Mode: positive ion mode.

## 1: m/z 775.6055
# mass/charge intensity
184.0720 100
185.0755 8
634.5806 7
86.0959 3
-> Tentative composition C43H86N2O7P+. What was isolated is the M+2 isotope of that ion. Estimated probability 0.55. The spectrum may be mixed. Retention 767 s. CE 27.

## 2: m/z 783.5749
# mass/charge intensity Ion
184.0721 100
600.5573 17
724.5499 13
185.0755 10
146.9808 8
600.5012 7
86.0960 6 C5H12N+
599.5542 5
-> A weak lead: SM 37:1;O2, C42H85N2O6P, [M+K]+. Another ion of the same compound would help confirm this. Estimated probability 0.51. Retention 767 s. CE 27.

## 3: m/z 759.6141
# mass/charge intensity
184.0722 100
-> Probably PE O-38:2, C43H84NO7P, as [M+H]+. What was isolated is the M+1 isotope of that ion. Estimated probability 0.72. The spectrum may be mixed. Retention 774 s. CE 27.

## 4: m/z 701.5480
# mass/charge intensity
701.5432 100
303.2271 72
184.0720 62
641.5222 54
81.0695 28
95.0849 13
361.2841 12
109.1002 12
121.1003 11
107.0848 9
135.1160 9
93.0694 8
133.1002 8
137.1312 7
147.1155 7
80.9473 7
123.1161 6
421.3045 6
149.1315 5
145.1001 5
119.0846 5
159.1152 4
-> Neutral losses: C2H4O2 to 641.5222. Formula candidates: C40H78O7P+ (score 0.51, explains 97%). If right, neutral C40H77O7P, [M+H]+. If C40H78O7P+: fragment formulas: 641.5222 C38H74O5P+, 421.3045 C22H46O5P+, 303.2271 C20H31O2+, 159.1152 C12H15+, 149.1315 C11H17+, 147.1155 C11H15+, 145.1001 C11H13+, 137.1312 C10H17+, 135.1160 C10H15+, 133.1002 C10H13+, 123.1161 C9H15+, 121.1003 C9H13+, 119.0846 C9H11+, 109.1002 C8H13+, 107.0848 C8H11+, 95.0849 C7H11+, 93.0694 C7H9+, 81.0695 C6H9+. Retention 775 s. CE 27.

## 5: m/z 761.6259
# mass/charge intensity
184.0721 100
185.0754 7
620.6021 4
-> Probably PC O-35:1, C43H86NO7P, as [M+H]+. What was isolated is the M+1 isotope of that ion. Estimated probability 0.86. The spectrum may be mixed. Retention 784 s. CE 27.

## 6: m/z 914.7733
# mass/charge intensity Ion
599.4942 100 C39H67O4+
600.5026 58
879.7278 56
601.5065 53
598.4855 51 C38H64NO4+
95.0850 37 C7H11+
81.0695 36 C6H9+
617.5012 32
261.2194 26 C18H29O+
616.4936 23 C38H66NO5+
337.2704 21 C21H37O3+
597.4826 20 C39H65O4+
123.1160 20 C9H15+
262.2223 19
109.1003 17 C8H13+
161.1313 17 C12H17+
243.2089 17 C18H27+
149.1314 16 C11H17+
135.1160 14 C10H15+
338.2748 14
148.8403 14
133.1001 14 C10H13+
-> Tentative composition C57H104NO7+. Another ion of the same compound would help confirm this. Estimated probability 0.51. Retention 784 s. CE 27.

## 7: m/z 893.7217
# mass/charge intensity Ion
893.7130 100 C55H98NaO7+ (precursor)
613.4758 10
637.4756 9 C39H66NaO5+
319.2224 7
597.4803 3
611.4598 3
293.2064 2 C16H30NaO3+
575.4990 2
277.2139 2
599.4983 1
639.4904 1
766.5616 1
179.1417 1 C12H19O+
301.2119 1
81.0692 1 C6H9+
95.0849 1 C7H11+
109.1004 1 C8H13+
135.1157 1 C10H15+
93.0694 1 C7H9+
825.6310 1
612.4665 1
313.2708 1 C19H37O3+
-> Tentative composition C55H98NaO7+. Retention 801 s. CE 27.

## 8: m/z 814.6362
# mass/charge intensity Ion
197.0796 100 C10H13O4+
184.0722 38 C5H15NO4P+
81.0695 7 C6H9+
95.0851 7 C7H11+
109.1006 6 C8H13+
149.1316 5 C11H17+
121.1005 4 C9H13+
123.1162 4
135.1161 3
107.0850 3
-> C46H89NO8P+; most likely C46H88NO8P as [M+H]+. No structure assigned. Class: Glycerophospholipids. A better scan would help confirm this. Estimated probability 0.91. The spectrum may be mixed. Retention 802 s. CE 27.

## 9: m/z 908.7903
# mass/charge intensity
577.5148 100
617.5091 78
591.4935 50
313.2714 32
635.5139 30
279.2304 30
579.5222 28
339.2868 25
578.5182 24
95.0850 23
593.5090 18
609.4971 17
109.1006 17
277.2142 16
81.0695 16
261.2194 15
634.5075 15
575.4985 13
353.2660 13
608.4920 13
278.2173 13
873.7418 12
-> Tentative composition C55H104NO8+. Class: Glycerolipids. What was isolated is the M+2 isotope of that ion. Estimated probability 0.79. Retention 803 s. CE 27.

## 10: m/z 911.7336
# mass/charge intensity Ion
911.7245 100 C55H100NaO8+ (precursor)
335.2169 13
655.4865 10 C39H68NaO6+
823.6365 9 C50H88NaO7+ loss of C5H12O
614.4822 8
599.4990 8
629.4702 7
600.5033 6
615.4946 6
613.4789 5
277.2143 4
81.0695 4 C6H9+
893.7157 3 C55H98NaO7+ loss of H2O
95.0850 3 C7H11+
620.5280 3
109.1006 3 C8H13+
123.1161 2 C9H15+
577.5145 2
278.2178 2
135.1158 2 C10H15+
578.5176 2
279.2302 2
-> Tentative composition C55H100NaO8+. Retention 810 s. CE 27.

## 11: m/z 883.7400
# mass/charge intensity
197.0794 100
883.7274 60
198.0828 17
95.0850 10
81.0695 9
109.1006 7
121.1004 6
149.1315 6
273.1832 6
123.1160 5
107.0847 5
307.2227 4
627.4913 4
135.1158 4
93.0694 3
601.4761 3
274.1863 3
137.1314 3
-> Low-mass fragments fit 109.1006 C8H13+, 81.0695 C6H9+. Retention 836 s. CE 27.

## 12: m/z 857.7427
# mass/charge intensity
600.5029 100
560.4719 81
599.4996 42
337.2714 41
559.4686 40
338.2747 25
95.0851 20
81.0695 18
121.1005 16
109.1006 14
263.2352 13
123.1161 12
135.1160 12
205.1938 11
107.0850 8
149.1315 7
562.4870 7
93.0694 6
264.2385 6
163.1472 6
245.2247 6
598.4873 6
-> Tentative composition C54H98NO6+. Retention 852 s. CE 27.

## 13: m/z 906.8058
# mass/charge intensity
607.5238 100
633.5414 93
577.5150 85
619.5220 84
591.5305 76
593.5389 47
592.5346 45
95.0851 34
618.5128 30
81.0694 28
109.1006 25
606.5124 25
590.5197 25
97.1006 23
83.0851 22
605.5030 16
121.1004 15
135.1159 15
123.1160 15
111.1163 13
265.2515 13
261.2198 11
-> Tentative composition C56H106NO7+. What was isolated is the M+2 isotope of that ion. Estimated probability 0.75. Retention 854 s. CE 27.

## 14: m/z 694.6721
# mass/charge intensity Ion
694.6660 100 C44H88NO4+ (precursor)
255.2300 38 C16H31O2+
466.4585 23 C30H60NO2+
283.2610 16 C18H35O2+
438.4274 10 C28H56NO2+
311.2922 4 C20H39O2+
410.3963 2 C26H52NO2+
227.1989 1
-> Tentative composition C44H88NO4+. Estimated probability 0.68. Retention 873 s. CE 27.

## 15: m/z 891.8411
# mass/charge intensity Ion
578.5185 100
577.5151 54 C37H69O4+
618.5129 29
604.5336 25
606.5498 16
576.5028 13
592.4948 13
611.4960 12
95.0851 11 C7H11+
617.5095 10
603.5299 9
109.1005 9 C8H13+
265.2501 8 C18H33O+
81.0691 7 C6H9+
575.4995 7
591.4943 6
123.1156 6 C9H15+
313.2705 6 C19H37O3+
279.2293 6 C18H31O2+
83.0846 6 C6H11+
121.0999 6 C9H13+
135.1154 5 C10H15+
-> Tentative composition C57H111O6+. Retention 882 s. CE 27.

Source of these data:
Species: Helicoverpa armigera
MS platform: Thermo Fusion Tribrid Orbitrap
Medium: artificial diet
Method: positive mode
Time: late response (48 h)
Material: whole larvae
Treatment: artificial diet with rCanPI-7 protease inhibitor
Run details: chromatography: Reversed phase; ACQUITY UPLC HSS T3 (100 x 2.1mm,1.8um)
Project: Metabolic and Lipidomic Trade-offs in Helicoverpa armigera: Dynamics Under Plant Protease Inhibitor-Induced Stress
